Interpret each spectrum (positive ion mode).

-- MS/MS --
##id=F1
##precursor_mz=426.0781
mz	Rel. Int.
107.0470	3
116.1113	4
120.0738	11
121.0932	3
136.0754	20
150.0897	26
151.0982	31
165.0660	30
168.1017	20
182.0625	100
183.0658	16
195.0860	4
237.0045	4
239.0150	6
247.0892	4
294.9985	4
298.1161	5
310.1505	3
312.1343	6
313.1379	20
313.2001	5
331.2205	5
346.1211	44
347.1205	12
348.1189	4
Ion C17H20N3O6S2+, likely [M+H]+ of C17H19N3O6S2; structure open. It comes off at 3.0 min.
Peak formulas, by exact mass: 347.1205 C17H19N2O6+ (loss of HNS2); 346.1211 C17H20N3O3S+ (loss of SO3); 313.1379 C17H19N3O3+•; 298.1161 C16H16N3O3+; 182.0625 C9H12NOS+; 168.1017 C9H14NO2+; 151.0982 C9H13NO+•; 150.0897 C9H12NO+; 136.0754 C8H10NO+

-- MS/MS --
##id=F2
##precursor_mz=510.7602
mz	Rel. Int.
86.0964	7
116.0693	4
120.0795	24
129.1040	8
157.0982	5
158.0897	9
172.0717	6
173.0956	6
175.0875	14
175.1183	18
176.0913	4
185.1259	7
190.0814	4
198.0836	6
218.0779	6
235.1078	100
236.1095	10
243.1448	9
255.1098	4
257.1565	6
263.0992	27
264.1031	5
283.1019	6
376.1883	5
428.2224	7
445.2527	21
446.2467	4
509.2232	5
Small ions: 120.0795 C8H10N+, 86.0964 C5H12N+. Often a marker: 120.0795 (phenylalanine immonium); isomers are possible. It comes off at 3.1 min.

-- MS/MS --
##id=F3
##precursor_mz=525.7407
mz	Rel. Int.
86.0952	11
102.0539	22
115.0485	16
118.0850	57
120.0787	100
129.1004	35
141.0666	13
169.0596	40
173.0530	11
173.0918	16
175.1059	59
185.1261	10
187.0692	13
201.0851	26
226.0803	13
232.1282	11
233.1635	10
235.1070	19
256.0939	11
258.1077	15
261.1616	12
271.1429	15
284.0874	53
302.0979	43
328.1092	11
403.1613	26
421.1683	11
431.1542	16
Small ions: 169.0596 C7H9N2O3+, 118.0850 C5H12NO2+, 115.0485 C4H7N2O2+, 102.0539 C4H8NO2+, 86.0952 C5H12N+. It comes off at 3.4 min.

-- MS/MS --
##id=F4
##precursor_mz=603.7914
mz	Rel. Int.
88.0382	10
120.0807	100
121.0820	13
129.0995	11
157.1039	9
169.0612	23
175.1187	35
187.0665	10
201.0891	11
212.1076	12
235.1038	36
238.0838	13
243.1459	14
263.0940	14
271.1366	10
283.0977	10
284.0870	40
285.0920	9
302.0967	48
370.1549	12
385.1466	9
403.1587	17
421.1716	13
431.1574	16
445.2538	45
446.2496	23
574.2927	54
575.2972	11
Small ions: 120.0807 C8H10N+, 88.0382 C3H6NO2+. Often a marker: 120.0807 (phenylalanine immonium); isomers are possible. It comes off at 3.1 min.

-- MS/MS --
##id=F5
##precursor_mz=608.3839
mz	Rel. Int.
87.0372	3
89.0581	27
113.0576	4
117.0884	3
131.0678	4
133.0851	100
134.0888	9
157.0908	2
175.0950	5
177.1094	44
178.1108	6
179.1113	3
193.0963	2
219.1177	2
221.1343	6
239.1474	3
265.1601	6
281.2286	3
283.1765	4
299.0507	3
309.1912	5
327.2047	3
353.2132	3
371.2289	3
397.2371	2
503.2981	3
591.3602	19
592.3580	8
[M+NH4]+ of C26H54O14, probably HO-PEG13-OH, OCCOCCOCCOCCOCCOCCOCCOCCOCCOCCOCCOCCOCCO. Likely class: Organooxygen compounds. This scan alone may not settle the call. It comes off at 3.4 min.
Possible structures for C26H54O14 [M+NH4]+ (probability): HO-PEG13-OH, OCCOCCOCCOCCOCCOCCOCCOCCOCCOCCOCCOCCOCCO 0.79; something else 0.21
Peak formulas, by exact mass: 175.0950 C8H15O4+; 133.0851 C6H13O3+ (piece *CCOCCOCCO); 89.0581 C4H9O2+ (piece *CCOCCO)

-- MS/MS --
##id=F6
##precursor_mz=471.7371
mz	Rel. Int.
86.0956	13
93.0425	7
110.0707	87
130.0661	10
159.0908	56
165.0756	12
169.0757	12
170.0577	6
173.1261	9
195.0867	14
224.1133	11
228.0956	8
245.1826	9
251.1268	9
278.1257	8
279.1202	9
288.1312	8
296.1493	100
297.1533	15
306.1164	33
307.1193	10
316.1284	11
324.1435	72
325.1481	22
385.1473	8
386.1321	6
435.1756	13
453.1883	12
Small ions: 159.0908 C10H11N2+, 86.0956 C5H12N+. Often a marker: 159.0908 (tryptophan immonium); isomers are possible. It comes off at 3.5 min.

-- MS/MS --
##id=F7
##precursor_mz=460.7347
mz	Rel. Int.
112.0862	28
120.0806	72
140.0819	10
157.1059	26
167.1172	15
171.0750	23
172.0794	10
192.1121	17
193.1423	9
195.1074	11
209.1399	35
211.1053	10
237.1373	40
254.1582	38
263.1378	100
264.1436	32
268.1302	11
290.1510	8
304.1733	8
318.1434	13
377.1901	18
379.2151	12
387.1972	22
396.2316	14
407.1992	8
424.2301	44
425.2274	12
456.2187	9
Small ions: 171.0750 C7H11N2O3+, 167.1172 C9H15N2O+, 120.0806 C8H10N+. Often a marker: 120.0806 (phenylalanine immonium); isomers are possible. It comes off at 3.4 min.

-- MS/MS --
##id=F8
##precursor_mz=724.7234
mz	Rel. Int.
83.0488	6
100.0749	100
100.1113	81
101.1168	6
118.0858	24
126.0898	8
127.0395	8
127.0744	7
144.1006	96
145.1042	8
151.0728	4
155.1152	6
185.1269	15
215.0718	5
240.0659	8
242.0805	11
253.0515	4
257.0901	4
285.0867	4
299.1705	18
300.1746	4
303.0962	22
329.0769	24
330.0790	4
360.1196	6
Small ions: 118.0858 C5H12NO2+, 100.1113 C6H14N+. It comes off at 2.5 min.

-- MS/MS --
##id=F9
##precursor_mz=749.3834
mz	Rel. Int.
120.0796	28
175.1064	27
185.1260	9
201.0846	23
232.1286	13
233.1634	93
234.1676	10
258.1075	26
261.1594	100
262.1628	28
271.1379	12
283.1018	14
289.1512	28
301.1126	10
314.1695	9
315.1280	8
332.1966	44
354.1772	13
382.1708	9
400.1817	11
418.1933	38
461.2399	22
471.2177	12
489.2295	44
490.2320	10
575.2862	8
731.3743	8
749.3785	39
Ion C34H53N8O11+, likely [M+H]+ of C34H52N8O11; structure open. It comes off at 3.2 min.
Peak formulas, by exact mass: 749.3785 precursor; 418.1933 C21H28N3O6+; 382.1708 C16H24N5O6+; 261.1594 C15H21N2O2+; 233.1634 C14H21N2O+; 175.1064 C7H15N2O3+; 120.0796 C8H10N+

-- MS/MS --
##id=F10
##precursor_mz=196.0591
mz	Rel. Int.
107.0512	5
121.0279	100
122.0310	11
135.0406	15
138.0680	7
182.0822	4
Mass differences fit C2H5NO2 to 121.0279. Tentative formulas, best first: C9H10NO4+ (score 0.45, explains 42%). It comes off at 2.5 min.

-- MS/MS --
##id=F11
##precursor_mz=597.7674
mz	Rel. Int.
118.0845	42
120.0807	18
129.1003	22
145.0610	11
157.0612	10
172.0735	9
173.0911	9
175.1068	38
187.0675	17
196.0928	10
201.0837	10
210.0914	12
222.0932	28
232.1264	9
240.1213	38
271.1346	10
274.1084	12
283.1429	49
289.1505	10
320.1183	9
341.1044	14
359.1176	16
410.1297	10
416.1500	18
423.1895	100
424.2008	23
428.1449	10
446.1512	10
Small ions: 120.0807 C8H10N+, 118.0845 C5H12NO2+. Often a marker: 120.0807 (phenylalanine immonium); isomers are possible. It comes off at 3.4 min.

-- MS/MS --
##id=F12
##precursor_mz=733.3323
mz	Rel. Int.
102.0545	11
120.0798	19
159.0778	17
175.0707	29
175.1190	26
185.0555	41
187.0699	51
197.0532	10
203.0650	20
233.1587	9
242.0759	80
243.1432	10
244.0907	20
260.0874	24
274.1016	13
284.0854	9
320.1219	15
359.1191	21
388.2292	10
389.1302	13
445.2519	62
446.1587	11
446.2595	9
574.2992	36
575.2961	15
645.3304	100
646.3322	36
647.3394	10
Small ions: 120.0798 C8H10N+, 102.0545 C4H8NO2+. Often a marker: 120.0798 (phenylalanine immonium); isomers are possible. It comes off at 3.2 min.

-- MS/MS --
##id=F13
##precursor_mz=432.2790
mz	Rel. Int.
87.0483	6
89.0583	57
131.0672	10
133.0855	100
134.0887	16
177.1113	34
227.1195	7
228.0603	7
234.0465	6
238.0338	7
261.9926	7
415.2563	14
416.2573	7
Tentatively Nonaethylene glycol, OCCOCCOCCOCCOCCOCCOCCOCCOCCO (C18H38O10, [M+NH4]+). Another ion of the same compound would help confirm this. It comes off at 2.9 min.
Peak formulas, by exact mass: 177.1113 C8H17O4+; 133.0855 C6H13O3+; 89.0583 C4H9O2+

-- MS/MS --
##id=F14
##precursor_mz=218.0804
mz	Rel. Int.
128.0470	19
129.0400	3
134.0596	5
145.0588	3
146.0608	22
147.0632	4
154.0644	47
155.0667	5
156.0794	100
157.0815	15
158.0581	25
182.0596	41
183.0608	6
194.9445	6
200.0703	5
Tentatively 3-hydroxy-3-quinolin-2-ylpropanoic acid, O=C(O)CC(O)c1ccc2ccccc2n1 (C12H11NO3, [M+H]+). It comes off at 1.1 min.
Possible structures for C12H11NO3 [M+H]+ (probability): 3-hydroxy-3-quinolin-2-ylpropanoic acid, O=C(O)CC(O)c1ccc2ccccc2n1 0.68; something else 0.32
Peak formulas, by exact mass: 200.0703 C12H10NO2+ (loss of H2O); 182.0596 C12H8NO+ (loss of 2 H2O); 158.0581 C10H8NO+ (loss of C2H4O2); 156.0794 C11H10N+ (loss of CH2O3); 154.0644 C11H8N+ (loss of CH2O2 + H2O); 134.0596 C8H8NO+ (loss of C4H4O2)

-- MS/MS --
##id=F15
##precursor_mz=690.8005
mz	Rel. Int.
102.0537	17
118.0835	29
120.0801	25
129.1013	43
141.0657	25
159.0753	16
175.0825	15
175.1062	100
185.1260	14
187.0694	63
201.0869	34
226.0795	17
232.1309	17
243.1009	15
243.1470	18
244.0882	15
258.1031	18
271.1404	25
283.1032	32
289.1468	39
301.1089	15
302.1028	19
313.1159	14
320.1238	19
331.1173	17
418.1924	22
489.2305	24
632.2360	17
Small ions: 159.0753 C6H11N2O3+, 120.0801 C8H10N+, 102.0537 C4H8NO2+. Often a marker: 120.0801 (phenylalanine immonium); isomers are possible. It comes off at 3.4 min.

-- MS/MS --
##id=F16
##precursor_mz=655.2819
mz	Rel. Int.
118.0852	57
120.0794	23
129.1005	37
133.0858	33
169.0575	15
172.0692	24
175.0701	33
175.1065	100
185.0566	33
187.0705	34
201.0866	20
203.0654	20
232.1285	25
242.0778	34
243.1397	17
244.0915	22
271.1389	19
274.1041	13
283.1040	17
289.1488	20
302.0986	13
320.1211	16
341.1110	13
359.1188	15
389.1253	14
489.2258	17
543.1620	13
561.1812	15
Small ions: 133.0858 C6H13O3+, 120.0794 C8H10N+, 118.0852 C5H12NO2+. Often a marker: 133.0858 (polyethylene glycol unit), 120.0794 (phenylalanine immonium); isomers are possible. It comes off at 3.5 min.

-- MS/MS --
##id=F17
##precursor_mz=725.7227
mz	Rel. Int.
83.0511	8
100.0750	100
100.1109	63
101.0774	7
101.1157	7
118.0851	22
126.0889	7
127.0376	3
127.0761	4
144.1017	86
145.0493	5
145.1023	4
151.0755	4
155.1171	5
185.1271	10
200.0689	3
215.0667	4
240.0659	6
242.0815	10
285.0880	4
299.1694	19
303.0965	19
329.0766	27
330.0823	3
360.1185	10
Small ions: 144.1017 C7H14NO2+, 118.0851 C5H12NO2+, 100.1109 C6H14N+. It comes off at 2.5 min.

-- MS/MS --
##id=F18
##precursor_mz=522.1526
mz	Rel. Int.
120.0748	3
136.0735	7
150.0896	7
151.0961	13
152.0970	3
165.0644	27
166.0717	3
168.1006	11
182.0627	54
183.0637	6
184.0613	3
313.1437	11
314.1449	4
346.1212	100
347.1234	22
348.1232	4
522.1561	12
Ion C23H28N3O9S+, likely [M+H]+ of C23H27N3O9S; structure open. It comes off at 2.7 min.
Peak formulas, by exact mass: 522.1561 precursor; 182.0627 C9H12NOS+; 168.1006 C9H14NO2+; 165.0644 C8H9N2O2+; 151.0961 C6H15O4+; 150.0896 C9H12NO+

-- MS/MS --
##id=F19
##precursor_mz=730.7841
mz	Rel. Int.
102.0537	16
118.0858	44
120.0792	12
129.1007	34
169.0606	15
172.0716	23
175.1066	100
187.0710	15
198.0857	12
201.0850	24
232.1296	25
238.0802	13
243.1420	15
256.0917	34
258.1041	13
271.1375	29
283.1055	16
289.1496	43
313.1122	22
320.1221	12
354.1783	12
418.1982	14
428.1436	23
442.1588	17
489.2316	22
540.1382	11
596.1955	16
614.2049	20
Small ions: 120.0792 C8H10N+, 118.0858 C5H12NO2+, 102.0537 C4H8NO2+. It comes off at 3.5 min.

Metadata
Species: Homo sapiens
Instrument: maXis
Material: plasma
Dataset: S aureus infection biomarkers
